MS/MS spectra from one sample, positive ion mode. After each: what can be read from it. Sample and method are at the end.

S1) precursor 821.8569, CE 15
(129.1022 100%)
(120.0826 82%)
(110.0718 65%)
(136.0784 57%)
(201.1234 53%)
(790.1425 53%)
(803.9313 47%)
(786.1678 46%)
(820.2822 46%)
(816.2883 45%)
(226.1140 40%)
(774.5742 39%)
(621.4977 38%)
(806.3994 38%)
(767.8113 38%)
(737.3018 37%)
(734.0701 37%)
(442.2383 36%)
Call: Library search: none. Formula: undetermined. By mass alone: 110.0718 C5H8N3+. The spectrum may be mixed. RT = 880 s

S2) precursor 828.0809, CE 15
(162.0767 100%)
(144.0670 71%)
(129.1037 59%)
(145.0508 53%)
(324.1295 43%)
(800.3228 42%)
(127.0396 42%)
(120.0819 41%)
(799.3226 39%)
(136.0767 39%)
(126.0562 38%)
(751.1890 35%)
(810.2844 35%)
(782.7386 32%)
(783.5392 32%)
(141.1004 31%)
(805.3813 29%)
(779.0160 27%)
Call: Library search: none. Formula: undetermined. By mass alone: 162.0767 C6H12NO4+, 136.0767 C8H10NO+, 127.0396 C6H7O3+. The spectrum may be mixed. RT = 886 s

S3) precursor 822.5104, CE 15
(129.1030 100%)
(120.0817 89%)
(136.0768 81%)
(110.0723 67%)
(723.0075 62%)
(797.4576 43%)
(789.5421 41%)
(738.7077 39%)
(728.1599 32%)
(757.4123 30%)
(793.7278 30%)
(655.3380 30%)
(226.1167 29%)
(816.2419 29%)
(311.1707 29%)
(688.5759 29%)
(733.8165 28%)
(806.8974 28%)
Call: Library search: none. Formula: undetermined. By mass alone: 129.1030 C6H13N2O+, 120.0817 C8H10N+. The spectrum may be mixed. RT = 889 s

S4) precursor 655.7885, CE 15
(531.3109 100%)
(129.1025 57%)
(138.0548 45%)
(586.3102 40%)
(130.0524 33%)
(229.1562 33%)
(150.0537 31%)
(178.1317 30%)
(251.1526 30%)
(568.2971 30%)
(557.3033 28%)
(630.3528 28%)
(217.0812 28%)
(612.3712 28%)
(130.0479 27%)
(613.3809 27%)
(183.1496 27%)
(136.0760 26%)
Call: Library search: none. Formula: undetermined. By mass alone: 136.0760 C8H10NO+, 129.1025 C6H13N2O+. The spectrum may be mixed. RT = 902 s

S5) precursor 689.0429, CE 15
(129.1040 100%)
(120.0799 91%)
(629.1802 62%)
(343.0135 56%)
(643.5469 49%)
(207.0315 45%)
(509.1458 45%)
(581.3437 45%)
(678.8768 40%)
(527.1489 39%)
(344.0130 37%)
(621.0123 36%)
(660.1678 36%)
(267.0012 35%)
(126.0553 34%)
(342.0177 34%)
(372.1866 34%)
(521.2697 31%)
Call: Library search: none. Formula: undetermined. By mass alone: 126.0553 C6H8NO2+. The spectrum may be mixed. RT = 919 s

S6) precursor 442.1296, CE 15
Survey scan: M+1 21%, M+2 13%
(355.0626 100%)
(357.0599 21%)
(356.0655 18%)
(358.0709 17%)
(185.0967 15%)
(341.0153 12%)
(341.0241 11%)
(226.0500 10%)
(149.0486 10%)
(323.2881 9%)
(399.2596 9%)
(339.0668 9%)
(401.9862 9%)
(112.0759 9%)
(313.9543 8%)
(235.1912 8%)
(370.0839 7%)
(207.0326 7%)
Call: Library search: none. Candidate ion formulas, none certain: C26H20NO6+, score 0.09. By mass alone: 112.0759 C6H10NO+. RT = 928 s

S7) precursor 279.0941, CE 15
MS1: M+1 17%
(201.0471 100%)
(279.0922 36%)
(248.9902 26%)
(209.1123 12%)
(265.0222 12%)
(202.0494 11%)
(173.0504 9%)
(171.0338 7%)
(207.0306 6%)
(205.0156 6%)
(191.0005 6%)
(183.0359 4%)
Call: Tentatively Triphenylphosphine oxide, O=P(c1ccccc1)(c1ccccc1)c1ccccc1 (C18H15OP, [M+H]+). Class: Benzene and substituted derivatives. A better scan would help confirm this. Estimated probability 0.67. RT = 937 s.
Candidates for C18H15OP [M+H]+, with the chance of each: Triphenylphosphine oxide, O=P(c1ccccc1)(c1ccccc1)c1ccccc1 (0.67); something else (0.33)

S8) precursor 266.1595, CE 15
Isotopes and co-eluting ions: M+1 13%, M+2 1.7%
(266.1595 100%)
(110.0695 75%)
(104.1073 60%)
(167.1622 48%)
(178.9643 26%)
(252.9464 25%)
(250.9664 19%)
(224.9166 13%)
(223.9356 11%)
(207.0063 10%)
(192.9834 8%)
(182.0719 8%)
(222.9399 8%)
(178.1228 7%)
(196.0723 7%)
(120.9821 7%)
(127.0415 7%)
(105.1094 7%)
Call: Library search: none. Formula: undetermined. Losses from the precursor: C6H10O5 to 104.1073. By mass alone: 104.1073 C5H14NO+. RT = 948 s

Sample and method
Acquired on: Waters SYNAPT G2-S
